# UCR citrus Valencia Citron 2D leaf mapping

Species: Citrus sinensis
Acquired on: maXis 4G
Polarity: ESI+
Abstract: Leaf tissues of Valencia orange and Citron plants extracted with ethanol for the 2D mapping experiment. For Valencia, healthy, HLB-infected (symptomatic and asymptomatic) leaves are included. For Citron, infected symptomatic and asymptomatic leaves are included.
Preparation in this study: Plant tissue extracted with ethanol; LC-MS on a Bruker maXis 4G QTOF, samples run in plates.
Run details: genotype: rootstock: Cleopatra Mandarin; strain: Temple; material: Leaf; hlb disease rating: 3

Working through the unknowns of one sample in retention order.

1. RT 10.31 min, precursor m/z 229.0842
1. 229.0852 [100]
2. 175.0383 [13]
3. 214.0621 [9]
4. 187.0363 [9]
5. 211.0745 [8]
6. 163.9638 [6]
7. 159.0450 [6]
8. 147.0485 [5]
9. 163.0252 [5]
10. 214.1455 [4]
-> Best ion formula, uncertain: C14H13O3+.

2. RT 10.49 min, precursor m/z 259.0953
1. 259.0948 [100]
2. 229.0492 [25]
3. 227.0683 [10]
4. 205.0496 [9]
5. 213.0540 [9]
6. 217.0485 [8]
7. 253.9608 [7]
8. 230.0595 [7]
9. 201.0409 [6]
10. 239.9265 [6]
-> Best ion formula, uncertain: C15H15O4+.

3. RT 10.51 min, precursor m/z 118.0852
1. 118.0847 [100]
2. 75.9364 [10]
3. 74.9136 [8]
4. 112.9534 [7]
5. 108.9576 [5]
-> Composition C5H12NO2+; not identified further. A better scan would help confirm this.

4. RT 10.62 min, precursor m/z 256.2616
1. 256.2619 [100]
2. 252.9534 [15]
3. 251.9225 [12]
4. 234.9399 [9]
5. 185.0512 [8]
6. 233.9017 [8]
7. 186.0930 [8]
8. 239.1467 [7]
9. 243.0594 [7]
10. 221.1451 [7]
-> Composition C16H34NO+; not identified further. A better scan would help confirm this.

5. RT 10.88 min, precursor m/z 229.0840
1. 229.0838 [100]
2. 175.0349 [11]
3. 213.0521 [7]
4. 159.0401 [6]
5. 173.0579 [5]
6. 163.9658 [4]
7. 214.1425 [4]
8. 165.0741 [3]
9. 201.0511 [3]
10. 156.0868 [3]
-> Composition C14H13O3+; not identified further. A better scan would help confirm this.

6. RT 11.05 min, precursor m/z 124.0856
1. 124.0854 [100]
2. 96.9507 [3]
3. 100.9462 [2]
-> Likely inorganic or metal-containing ion. A better scan would help confirm this.

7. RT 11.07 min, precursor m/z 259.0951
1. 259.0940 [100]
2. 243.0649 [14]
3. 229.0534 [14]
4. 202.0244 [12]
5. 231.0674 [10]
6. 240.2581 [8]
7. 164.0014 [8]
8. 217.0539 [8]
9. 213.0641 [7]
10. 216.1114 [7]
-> Composition C15H15O4+; not identified further. A better scan would help confirm this.

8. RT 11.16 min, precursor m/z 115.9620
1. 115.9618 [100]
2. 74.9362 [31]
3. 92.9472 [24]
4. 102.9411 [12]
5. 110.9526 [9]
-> Likely inorganic or metal-containing ion. A better scan would help confirm this.

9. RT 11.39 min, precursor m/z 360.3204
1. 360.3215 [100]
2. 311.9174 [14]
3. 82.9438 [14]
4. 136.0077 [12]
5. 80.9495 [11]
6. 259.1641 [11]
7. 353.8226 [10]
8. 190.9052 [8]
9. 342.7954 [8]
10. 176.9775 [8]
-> Best ion formula, uncertain: C22H43NNaO+. This ion alone may not settle the call.

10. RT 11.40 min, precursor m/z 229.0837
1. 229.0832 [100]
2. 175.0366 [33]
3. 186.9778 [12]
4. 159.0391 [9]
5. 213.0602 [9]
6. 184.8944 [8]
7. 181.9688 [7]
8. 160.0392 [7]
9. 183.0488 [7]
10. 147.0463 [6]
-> Composition C14H13O3+; not identified further. A better scan would help confirm this.

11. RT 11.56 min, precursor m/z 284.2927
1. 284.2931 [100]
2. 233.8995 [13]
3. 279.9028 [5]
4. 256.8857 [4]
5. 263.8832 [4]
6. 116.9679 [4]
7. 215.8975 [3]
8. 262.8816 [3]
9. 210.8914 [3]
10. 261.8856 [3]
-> Best ion formula, uncertain: C18H38NO+. A better scan would help confirm this.

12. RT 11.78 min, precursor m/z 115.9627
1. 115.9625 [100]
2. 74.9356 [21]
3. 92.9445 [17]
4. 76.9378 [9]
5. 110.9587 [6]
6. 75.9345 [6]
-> Likely inorganic or metal-containing ion.

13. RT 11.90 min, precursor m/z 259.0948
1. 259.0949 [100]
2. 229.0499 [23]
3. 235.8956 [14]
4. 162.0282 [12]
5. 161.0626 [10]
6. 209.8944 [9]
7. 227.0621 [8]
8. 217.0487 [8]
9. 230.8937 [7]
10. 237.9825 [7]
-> Composition C15H15O4+; not identified further. A better scan would help confirm this.

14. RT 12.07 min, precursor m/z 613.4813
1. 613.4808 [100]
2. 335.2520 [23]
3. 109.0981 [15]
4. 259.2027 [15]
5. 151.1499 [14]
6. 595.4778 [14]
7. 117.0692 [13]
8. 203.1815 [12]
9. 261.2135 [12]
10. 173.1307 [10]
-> Composition C39H65O5+; not identified further. A better scan would help confirm this.

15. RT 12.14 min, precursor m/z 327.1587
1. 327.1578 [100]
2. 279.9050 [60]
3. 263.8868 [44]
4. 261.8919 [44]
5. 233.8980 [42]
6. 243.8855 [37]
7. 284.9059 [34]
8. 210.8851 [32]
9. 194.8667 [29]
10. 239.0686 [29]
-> Best ion formula, uncertain: C20H23O4+. A better scan would help confirm this. Some main peaks are unassigned, so the spectrum may be mixed.

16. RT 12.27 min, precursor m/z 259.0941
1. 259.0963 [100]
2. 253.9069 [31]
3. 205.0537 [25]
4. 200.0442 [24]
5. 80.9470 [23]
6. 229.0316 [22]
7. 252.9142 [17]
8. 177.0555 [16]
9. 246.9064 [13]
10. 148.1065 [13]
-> Composition C15H15O4+; not identified further. A better scan would help confirm this. Some main peaks are unassigned, so the spectrum may be mixed.

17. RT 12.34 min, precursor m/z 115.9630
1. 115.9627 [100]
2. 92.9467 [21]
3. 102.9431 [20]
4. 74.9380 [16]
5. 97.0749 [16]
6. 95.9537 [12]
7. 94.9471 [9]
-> Likely inorganic or metal-containing ion. A better scan would help confirm this.

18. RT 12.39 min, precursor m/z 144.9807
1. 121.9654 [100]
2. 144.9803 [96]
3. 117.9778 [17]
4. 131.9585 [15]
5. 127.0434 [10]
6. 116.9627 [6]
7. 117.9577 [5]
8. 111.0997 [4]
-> Best ion formula, uncertain: C2H7ClO3P+. A better scan would help confirm this. Some main peaks are unassigned, so the spectrum may be mixed.

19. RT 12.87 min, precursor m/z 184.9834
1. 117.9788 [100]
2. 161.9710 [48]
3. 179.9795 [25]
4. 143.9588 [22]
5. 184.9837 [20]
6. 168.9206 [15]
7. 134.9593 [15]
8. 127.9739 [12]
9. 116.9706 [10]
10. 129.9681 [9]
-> Likely inorganic or metal-containing ion.

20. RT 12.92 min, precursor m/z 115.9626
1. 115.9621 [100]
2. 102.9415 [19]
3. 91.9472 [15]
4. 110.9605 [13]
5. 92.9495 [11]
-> Likely inorganic or metal-containing ion.

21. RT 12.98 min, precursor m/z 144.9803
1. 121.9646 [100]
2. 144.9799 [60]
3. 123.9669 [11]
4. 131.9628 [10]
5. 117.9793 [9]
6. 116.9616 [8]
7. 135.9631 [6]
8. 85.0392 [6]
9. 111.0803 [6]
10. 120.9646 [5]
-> Likely inorganic or metal-containing ion.

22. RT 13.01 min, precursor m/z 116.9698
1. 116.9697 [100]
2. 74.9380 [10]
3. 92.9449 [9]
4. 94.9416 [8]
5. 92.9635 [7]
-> Likely inorganic or metal-containing ion. A better scan would help confirm this.

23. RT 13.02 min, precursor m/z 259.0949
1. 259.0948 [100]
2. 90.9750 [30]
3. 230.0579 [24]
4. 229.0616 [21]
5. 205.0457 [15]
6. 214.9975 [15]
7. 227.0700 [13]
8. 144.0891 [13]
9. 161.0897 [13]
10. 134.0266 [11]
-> Composition C15H15O4+; not identified further. A better scan would help confirm this.

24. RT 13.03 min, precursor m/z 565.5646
1. 565.5671 [100] [C36H73N2O2+ precursor]
2. 310.3084 [73] [C20H40NO+]
3. 282.2792 [72] [C18H36NO+]
4. 327.3364 [26] [C20H43N2O+]
5. 311.3133 [18]
6. 299.3053 [17] [C18H39N2O+]
7. 281.2934 [16] [C18H37N2+]
8. 309.3268 [9] [C20H41N2+]
9. 328.3400 [5]
10. 283.2811 [5]
-> Likely N-[2-(hexadecanoylamino)ethyl]octadecanamide, CCCCCCCCCCCCCCCCCC(=O)NCCNC(=O)CCCCCCCCCCCCCCC or a close isomer (C36H72N2O2, [M+H]+).
Candidates for C36H72N2O2 [M+H]+, with the chance of each: N-[2-(hexadecanoylamino)ethyl]octadecanamide, CCCCCCCCCCCCCCCCCC(=O)NCCNC(=O)CCCCCCCCCCCCCCC, p=0.71; not listed, p=0.29

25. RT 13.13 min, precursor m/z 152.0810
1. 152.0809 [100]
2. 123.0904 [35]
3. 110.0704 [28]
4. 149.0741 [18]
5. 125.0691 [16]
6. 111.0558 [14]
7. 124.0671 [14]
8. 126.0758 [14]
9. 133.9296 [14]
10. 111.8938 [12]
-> Best ion formula, uncertain: C7H10N3O+. A better scan would help confirm this.

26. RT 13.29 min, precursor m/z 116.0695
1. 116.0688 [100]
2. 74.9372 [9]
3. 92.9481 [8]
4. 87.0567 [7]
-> Best ion formula, uncertain: C5H10NO2+. A better scan would help confirm this.

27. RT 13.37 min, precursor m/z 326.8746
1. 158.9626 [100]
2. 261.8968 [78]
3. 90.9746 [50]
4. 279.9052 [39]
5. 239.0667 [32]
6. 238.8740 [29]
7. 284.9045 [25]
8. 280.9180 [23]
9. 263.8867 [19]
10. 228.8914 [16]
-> Likely inorganic or metal-containing ion. A better scan would help confirm this.

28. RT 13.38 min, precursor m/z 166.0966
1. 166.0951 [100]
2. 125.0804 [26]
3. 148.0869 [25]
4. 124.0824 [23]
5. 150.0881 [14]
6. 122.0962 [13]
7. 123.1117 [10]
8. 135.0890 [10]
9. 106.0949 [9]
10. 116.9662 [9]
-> Composition C8H12N3O+; not identified further. A better scan would help confirm this.

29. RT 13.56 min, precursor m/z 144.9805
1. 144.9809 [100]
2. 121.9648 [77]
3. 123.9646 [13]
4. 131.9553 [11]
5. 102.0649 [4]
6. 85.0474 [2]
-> Likely inorganic or metal-containing ion.

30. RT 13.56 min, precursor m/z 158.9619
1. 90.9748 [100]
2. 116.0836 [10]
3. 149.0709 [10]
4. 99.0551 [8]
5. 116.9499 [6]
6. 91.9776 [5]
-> Likely inorganic or metal-containing ion. A better scan would help confirm this.

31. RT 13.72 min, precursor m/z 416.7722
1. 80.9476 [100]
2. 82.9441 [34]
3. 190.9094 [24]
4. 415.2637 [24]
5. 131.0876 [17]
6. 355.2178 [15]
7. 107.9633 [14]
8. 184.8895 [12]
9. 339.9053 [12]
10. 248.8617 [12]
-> Likely inorganic or metal-containing ion. A better scan would help confirm this.

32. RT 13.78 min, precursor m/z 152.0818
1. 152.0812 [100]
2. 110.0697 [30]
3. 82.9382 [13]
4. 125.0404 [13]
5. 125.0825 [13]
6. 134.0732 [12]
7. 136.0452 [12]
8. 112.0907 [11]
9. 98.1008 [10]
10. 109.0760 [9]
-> C7H10N3O+; most likely C7H9N3O as [M+H]+. No structure assigned.

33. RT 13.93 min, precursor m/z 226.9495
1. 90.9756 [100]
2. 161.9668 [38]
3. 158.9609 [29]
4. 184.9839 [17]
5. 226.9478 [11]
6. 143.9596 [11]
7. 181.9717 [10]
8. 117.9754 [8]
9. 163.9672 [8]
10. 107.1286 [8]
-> Likely inorganic or metal-containing ion.

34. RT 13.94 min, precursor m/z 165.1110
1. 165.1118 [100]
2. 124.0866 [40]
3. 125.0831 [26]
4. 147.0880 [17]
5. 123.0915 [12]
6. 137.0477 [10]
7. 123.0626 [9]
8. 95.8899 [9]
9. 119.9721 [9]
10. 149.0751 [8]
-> Mass differences fit C3H6 to 123.0626. No formula scored well. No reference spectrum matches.
